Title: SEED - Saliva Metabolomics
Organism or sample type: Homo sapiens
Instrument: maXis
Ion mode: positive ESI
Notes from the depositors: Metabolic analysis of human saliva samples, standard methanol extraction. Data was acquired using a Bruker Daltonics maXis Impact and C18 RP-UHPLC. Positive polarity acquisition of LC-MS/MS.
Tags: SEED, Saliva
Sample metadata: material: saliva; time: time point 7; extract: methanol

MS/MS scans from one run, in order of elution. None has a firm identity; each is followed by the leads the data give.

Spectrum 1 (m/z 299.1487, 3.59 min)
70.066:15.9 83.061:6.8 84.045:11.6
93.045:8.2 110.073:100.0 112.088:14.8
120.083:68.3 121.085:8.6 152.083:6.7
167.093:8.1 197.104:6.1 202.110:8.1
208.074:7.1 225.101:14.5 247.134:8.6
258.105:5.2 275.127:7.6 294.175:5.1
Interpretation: Low-mass fragments fit 84.045 C4H6NO+, 83.061 C4H7N2+, 70.066 C4H8N+. Commonly read as 70.066 (proline immonium), though other structures fit.

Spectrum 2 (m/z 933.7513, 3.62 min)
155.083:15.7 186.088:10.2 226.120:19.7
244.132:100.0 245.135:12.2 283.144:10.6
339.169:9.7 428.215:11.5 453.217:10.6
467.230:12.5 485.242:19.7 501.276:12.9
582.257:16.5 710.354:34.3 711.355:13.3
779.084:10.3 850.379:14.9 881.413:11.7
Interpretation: No annotation.

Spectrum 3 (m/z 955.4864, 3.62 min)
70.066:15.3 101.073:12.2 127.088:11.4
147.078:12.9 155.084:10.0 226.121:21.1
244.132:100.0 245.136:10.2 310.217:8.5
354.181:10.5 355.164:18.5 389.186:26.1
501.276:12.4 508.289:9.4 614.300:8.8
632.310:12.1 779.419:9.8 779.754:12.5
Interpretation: Low-mass fragments fit 127.088 C6H11N2O+, 70.066 C4H8N+. Commonly read as 70.066 (proline immonium), though other structures fit.

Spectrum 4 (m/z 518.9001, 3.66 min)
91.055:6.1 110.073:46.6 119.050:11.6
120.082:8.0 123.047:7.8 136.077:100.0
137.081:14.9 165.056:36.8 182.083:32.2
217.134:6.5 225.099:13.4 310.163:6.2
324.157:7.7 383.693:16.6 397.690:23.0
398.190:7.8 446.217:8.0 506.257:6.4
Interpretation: Low-mass fragments fit 136.077 C8H10NO+, 120.082 C8H10N+, 91.055 C7H7+. Commonly read as 136.077 (tyrosine immonium), though other structures fit.

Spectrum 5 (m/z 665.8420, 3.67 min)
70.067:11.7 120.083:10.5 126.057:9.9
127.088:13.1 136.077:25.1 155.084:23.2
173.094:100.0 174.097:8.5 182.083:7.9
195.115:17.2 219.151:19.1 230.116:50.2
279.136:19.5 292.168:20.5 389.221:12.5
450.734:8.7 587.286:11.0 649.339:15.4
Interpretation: Low-mass fragments fit 136.077 C8H10NO+, 127.088 C6H11N2O+, 126.057 C6H8NO2+, 70.067 C4H8N+. Commonly read as 136.077 (tyrosine immonium), though other structures fit.

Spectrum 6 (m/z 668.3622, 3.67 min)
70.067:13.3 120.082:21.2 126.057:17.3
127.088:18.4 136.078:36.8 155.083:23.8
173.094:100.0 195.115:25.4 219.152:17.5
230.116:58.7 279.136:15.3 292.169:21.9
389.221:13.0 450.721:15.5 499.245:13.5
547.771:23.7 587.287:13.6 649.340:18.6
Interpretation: Low-mass fragments fit 127.088 C6H11N2O+, 120.082 C8H10N+, 70.067 C4H8N+. Commonly read as 120.082 (phenylalanine immonium), though other structures fit.

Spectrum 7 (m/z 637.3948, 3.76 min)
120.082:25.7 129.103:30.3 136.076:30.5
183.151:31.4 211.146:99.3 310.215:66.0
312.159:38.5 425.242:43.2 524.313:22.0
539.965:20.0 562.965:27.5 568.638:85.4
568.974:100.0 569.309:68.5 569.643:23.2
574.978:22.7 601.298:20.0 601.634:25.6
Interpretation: C31H53N6O8+; most likely C31H52N6O8 as [M+H]+. No structure assigned. A better scan would help confirm this.
Assigned peaks: 120.082 = C8H10N+; 129.103 = C6H13N2O+; 136.076 = C8H10NO+; 183.151 = C10H19N2O+; 211.146 = C11H19N2O2+; 310.215 = C16H28N3O3+; 312.159 = C19H22NO3+; 425.242 = C20H33N4O6+

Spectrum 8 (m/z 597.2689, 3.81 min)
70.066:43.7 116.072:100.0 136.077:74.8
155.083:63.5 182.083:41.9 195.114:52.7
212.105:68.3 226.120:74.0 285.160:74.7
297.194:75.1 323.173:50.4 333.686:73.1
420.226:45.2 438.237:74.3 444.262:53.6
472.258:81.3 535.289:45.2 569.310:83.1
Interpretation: Low-mass fragments fit 136.077 C8H10NO+, 116.072 C5H10NO2+, 70.066 C4H8N+. Commonly read as 136.077 (tyrosine immonium), 70.066 (proline immonium), though other structures fit.

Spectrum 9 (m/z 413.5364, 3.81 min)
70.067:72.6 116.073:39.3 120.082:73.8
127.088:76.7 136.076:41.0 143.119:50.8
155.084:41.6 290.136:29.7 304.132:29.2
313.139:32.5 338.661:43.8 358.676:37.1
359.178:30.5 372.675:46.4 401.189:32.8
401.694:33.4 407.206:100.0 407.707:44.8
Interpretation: Low-mass fragments fit 143.119 C7H15N2O+, 127.088 C6H11N2O+, 120.082 C8H10N+, 70.067 C4H8N+. Commonly read as 120.082 (phenylalanine immonium), 70.067 (proline immonium), though other structures fit.

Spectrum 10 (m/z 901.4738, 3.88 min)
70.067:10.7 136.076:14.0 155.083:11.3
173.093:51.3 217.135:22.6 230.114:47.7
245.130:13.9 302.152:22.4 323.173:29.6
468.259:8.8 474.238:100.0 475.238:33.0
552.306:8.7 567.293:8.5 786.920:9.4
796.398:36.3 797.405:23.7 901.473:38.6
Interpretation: No annotation.

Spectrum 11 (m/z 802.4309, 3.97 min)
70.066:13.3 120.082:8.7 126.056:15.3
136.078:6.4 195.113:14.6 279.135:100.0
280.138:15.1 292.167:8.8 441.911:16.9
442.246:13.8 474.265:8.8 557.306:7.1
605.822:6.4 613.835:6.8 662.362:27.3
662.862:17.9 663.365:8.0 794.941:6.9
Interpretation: Low-mass fragments fit 120.082 C8H10N+, 70.066 C4H8N+.

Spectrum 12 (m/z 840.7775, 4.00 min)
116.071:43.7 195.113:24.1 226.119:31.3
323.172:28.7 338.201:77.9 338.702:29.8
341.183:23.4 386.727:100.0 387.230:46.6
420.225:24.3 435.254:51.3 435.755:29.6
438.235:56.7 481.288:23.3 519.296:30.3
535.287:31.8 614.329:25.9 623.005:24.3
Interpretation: Low-mass fragments fit 116.071 C5H10NO2+.

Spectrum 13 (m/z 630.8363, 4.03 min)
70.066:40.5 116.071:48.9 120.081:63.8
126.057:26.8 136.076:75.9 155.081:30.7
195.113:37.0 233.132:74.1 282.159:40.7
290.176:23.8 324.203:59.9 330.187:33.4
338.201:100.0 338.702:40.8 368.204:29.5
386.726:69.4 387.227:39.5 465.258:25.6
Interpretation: Low-mass fragments fit 126.057 C6H8NO2+, 120.081 C8H10N+, 116.071 C5H10NO2+, 70.066 C4H8N+. Commonly read as 120.081 (phenylalanine immonium), 70.066 (proline immonium), though other structures fit.

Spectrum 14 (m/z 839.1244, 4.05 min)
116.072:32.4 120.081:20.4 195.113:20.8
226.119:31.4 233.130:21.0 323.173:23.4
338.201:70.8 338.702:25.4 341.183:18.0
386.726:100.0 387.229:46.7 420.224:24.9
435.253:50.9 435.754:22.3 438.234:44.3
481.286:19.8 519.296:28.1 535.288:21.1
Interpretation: Low-mass fragments fit 120.081 C8H10N+, 116.072 C5H10NO2+. Commonly read as 120.081 (phenylalanine immonium), though other structures fit.

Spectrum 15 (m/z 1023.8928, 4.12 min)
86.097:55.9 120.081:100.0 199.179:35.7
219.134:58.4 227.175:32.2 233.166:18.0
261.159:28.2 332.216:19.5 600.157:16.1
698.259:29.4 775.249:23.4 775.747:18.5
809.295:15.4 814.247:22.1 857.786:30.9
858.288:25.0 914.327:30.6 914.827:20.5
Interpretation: Low-mass fragments fit 120.081 C8H10N+, 86.097 C5H12N+. Commonly read as 120.081 (phenylalanine immonium), 86.097 (leucine or isoleucine immonium), though other structures fit.

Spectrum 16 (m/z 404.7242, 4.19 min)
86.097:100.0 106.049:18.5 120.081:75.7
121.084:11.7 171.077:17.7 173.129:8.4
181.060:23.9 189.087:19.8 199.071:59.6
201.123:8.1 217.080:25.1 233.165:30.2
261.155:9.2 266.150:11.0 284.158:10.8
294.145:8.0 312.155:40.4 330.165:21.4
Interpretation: Low-mass fragments fit 120.081 C8H10N+, 106.049 C3H8NO3+, 86.097 C5H12N+. Commonly read as 120.081 (phenylalanine immonium), 86.097 (leucine or isoleucine immonium), though other structures fit.

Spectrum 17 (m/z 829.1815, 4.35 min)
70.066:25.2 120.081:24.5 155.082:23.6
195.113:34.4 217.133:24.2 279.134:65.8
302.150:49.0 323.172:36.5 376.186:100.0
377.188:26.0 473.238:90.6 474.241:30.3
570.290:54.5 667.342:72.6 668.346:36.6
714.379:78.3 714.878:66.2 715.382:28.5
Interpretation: Low-mass fragments fit 120.081 C8H10N+, 70.066 C4H8N+. Commonly read as 120.081 (phenylalanine immonium), 70.066 (proline immonium), though other structures fit.

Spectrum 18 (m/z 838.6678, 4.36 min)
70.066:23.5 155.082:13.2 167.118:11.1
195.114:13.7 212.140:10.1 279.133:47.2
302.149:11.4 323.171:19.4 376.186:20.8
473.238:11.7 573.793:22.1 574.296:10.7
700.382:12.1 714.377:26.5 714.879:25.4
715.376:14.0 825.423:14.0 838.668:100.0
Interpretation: Low-mass fragments fit 70.066 C4H8N+. Commonly read as 70.066 (proline immonium), though other structures fit.

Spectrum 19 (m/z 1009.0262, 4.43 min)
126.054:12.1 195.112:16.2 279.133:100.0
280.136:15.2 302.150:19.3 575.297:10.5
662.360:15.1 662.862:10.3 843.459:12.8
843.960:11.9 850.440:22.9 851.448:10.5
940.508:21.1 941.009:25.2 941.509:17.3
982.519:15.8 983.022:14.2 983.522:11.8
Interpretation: Unknown.

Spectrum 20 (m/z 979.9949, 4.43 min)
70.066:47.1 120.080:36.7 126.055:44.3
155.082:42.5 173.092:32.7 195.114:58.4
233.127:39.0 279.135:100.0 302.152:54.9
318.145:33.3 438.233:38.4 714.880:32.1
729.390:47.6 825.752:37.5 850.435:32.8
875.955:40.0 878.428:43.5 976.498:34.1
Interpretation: Low-mass fragments fit 70.066 C4H8N+. Commonly read as 70.066 (proline immonium), though other structures fit.

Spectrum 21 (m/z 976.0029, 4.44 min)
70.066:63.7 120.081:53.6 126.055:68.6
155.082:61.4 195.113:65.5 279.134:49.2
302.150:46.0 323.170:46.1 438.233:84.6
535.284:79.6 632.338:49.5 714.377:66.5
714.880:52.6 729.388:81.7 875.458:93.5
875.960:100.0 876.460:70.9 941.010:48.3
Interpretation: Low-mass fragments fit 70.066 C4H8N+. Commonly read as 70.066 (proline immonium), though other structures fit.

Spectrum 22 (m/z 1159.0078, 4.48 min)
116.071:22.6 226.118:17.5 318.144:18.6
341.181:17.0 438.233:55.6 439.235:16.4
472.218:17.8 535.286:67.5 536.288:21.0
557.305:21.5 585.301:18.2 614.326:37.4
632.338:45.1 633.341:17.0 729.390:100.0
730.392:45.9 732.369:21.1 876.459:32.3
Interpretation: Low-mass fragments fit 116.071 C5H10NO2+.

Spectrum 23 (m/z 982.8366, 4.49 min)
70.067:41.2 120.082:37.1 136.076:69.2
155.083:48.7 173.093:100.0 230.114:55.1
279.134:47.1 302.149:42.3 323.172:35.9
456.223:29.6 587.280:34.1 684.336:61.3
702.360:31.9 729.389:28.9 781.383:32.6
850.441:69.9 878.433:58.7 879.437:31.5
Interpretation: Low-mass fragments fit 120.082 C8H10N+, 70.067 C4H8N+. Commonly read as 120.082 (phenylalanine immonium), 70.067 (proline immonium), though other structures fit.

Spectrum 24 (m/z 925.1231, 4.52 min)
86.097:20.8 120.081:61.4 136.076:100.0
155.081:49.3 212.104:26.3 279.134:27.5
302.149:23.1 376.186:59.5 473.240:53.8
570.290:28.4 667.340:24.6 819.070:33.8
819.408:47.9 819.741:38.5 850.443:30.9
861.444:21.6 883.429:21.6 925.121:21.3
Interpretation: Low-mass fragments fit 120.081 C8H10N+, 86.097 C5H12N+. Commonly read as 120.081 (phenylalanine immonium), 86.097 (leucine or isoleucine immonium), though other structures fit.

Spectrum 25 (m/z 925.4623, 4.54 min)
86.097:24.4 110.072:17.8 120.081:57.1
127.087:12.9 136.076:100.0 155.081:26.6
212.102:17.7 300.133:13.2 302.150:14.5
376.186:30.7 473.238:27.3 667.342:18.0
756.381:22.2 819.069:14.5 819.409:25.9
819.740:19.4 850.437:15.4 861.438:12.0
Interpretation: Precursor loses C2H5NO2 to 850.437. Low-mass fragments fit 120.081 C8H10N+, 86.097 C5H12N+. Commonly read as 120.081 (phenylalanine immonium), 86.097 (leucine or isoleucine immonium), though other structures fit.
